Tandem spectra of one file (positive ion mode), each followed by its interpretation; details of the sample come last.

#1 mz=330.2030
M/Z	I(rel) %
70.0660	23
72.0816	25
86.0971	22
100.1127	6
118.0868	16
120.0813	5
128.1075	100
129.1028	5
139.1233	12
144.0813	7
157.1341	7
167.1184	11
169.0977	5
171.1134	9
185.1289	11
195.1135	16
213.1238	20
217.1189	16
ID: Likely formula C15H27N3O5 ([M+H]+, ion C15H28N3O5+). Confidence 0.84. Observed at 7.3 min.

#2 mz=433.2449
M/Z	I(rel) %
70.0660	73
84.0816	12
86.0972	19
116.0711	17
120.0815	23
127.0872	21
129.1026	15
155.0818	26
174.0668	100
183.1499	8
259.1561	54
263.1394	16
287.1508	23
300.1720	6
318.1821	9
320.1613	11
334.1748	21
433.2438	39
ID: Low-mass fragments fit 155.0818 C7H11N2O2+, 127.0872 C6H11N2O+, 120.0815 C8H10N+. Often a marker: 120.0815 (phenylalanine immonium); isomers are possible. Observed at 7.5 min.

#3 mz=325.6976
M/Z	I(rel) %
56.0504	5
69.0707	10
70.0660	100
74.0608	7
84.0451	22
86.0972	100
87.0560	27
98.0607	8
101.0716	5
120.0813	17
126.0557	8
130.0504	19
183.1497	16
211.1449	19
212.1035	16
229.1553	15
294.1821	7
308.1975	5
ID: Low-mass fragments fit 87.0560 C3H7N2O+, 86.0972 C5H12N+, 84.0451 C4H6NO+. Often a marker: 86.0972 (leucine or isoleucine immonium), 84.0451 (glutamate or glutamine fragment); isomers are possible. Observed at 7.5 min.

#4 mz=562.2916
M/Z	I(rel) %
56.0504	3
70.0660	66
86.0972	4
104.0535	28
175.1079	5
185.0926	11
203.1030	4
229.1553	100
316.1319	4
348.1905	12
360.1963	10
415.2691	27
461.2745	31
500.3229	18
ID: Likely formula C24H43N5O8S ([M+H]+, ion C24H44N5O8S+). A better scan would help confirm this. Confidence 0.88. Observed at 7.6 min.
Structure candidates for C24H43N5O8S [M+H]+, most likely first: CSCCC(NC(=O)C(NC(=O)C(N)C(C)O)C(C)O)C(=O)N1CCCC1C(=O)NC(CC(C)C)C(=O)O (in silico), p=0.06; CCC(C)C(NC(=O)C1CCCN1C(=O)C(CCSC)NC(=O)C(NC(=O)C(N)C(C)O)C(C)O)C(=O)O (in silico), p=0.04; not listed, p=0.90

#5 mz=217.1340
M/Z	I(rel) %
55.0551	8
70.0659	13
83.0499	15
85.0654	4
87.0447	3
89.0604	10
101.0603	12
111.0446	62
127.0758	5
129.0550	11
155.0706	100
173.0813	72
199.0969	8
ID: The ion is C13H17N2O+. A better scan would help confirm this. Some main peaks are unassigned, so the spectrum may be mixed. Observed at 7.2 min.

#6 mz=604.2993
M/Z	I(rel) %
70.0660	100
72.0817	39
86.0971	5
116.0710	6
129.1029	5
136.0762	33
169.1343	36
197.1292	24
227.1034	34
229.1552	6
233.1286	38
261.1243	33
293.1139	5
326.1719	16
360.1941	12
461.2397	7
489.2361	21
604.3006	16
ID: Likely beta-casochemotide-1, CC(C)C(NC(=O)C1CCCN1C(=O)C(N)Cc1ccc(O)cc1)C(=O)NC(CCC(=O)O)C(=O)N1CCCC1C(=O)O or a close isomer (C29H41N5O9, [M+H]+). Confidence 0.75. Observed at 7.5 min.
Structure candidates for C29H41N5O9 [M+H]+, most likely first: beta-casochemotide-1, CC(C)C(NC(=O)C1CCCN1C(=O)C(N)Cc1ccc(O)cc1)C(=O)NC(CCC(=O)O)C(=O)N1CCCC1C(=O)O, p=0.75; not listed, p=0.25

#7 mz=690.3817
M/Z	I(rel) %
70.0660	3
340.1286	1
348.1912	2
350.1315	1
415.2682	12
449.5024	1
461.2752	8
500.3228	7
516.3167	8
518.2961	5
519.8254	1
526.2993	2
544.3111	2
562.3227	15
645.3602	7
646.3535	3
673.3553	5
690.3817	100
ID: Precursor loses NH3 to 673.3553, CH3NO to 645.3602. [M+Na]+ of C31H53N7O9; a weak lead is CCC(C)C(N)C(=O)N1CCCC1C(=O)N1CCCC1C(=O)NC(CC(C)C)C(=O)NC(C(=O)NC(CCC(N)=O)C(=O)O)C(C)O or something close to it. This ion alone may not settle the call. Confidence 0.52. Observed at 7.6 min.

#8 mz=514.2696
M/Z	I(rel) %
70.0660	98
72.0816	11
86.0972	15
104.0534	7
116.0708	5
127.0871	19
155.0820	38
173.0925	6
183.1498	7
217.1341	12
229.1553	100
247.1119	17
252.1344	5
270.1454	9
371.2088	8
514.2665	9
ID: Low-mass fragments fit 155.0820 C7H11N2O2+, 127.0871 C6H11N2O+, 86.0972 C5H12N+. Observed at 7.6 min.

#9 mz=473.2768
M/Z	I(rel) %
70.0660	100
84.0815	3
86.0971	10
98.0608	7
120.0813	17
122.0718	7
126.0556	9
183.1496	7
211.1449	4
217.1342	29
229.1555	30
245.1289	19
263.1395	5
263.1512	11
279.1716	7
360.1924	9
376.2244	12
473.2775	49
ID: Likely formula C25H36N4O5 ([M+H]+, ion C25H37N4O5+). Likely class: Polypeptides. Confidence 0.90. Observed at 7.2 min.
Structure candidates for C25H36N4O5 [M+H]+, most likely first: CCC(C)C(NC(=O)C1CCCN1C(=O)C(Cc1ccccc1)NC(=O)C1CCCN1)C(=O)O (in silico), p=0.16; CC(C)CC(NC(=O)C1CCCN1C(=O)C(Cc1ccccc1)NC(=O)C1CCCN1)C(=O)O (in silico), p=0.05; not listed, p=0.79

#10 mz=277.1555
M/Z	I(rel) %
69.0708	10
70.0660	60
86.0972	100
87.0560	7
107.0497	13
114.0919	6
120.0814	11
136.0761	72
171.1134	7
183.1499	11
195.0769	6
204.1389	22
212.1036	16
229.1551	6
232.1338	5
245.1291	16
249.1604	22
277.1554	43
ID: Precursor loses CO to 249.1604, CH4O to 245.1291. Likely formula C15H20N2O3 ([M+H]+, ion C15H21N2O3+). Confidence 0.89. Observed at 7.5 min.

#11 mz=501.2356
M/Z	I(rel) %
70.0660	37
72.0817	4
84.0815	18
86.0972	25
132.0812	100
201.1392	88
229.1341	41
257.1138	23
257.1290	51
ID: Ion formula probably C25H33N4O7+. Confidence 0.66. Observed at 7.5 min.

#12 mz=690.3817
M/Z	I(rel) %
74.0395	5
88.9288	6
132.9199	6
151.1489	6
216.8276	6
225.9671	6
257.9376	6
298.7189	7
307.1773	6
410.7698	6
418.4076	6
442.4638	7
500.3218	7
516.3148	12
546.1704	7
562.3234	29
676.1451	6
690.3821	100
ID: The ion is C31H53N7NaO9+. This ion alone may not settle the call. Observed at 7.2 min.

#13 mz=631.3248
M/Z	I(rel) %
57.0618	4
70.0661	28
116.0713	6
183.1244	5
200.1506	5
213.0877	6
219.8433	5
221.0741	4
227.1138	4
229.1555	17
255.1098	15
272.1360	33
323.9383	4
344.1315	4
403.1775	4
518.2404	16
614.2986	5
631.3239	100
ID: Precursor loses NH3 to 614.2986. Low-mass fragments fit 116.0713 C5H10NO2+. Observed at 7.1 min.

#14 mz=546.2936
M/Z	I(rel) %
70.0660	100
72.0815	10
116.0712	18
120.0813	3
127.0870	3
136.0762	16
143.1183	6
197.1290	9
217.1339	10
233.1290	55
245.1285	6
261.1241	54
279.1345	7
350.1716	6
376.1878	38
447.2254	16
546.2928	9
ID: [M+H]+ of C27H39N5O7; a weak lead is CC(N)C(=O)NC(C(=O)N1CCCC1C(=O)NC(Cc1ccc(O)cc1)C(=O)N1CCCC1C(=O)O)C(C)C or something close to it. Confidence 0.53. Observed at 7.4 min.
Structure candidates for C27H39N5O7 [M+H]+, most likely first: CC(N)C(=O)NC(C(=O)N1CCCC1C(=O)NC(Cc1ccc(O)cc1)C(=O)N1CCCC1C(=O)O)C(C)C, p=0.34; not listed, p=0.66

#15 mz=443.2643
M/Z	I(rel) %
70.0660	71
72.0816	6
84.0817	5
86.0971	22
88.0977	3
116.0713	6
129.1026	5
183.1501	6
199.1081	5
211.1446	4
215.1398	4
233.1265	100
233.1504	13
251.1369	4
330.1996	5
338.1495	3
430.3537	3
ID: Ion formula probably C22H36N4NaO4+. Confidence 0.89. Observed at 7.4 min.

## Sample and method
Sample origin: Bacillus amyloliquefaciens
MS platform: Q Exactive
Preparation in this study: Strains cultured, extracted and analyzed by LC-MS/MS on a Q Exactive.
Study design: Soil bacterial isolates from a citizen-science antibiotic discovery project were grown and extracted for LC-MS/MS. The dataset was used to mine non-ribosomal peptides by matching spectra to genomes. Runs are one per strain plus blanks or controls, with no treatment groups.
This injection: strain: GZYCT-4
Title: Tiny Earth JGI strains Batch 1
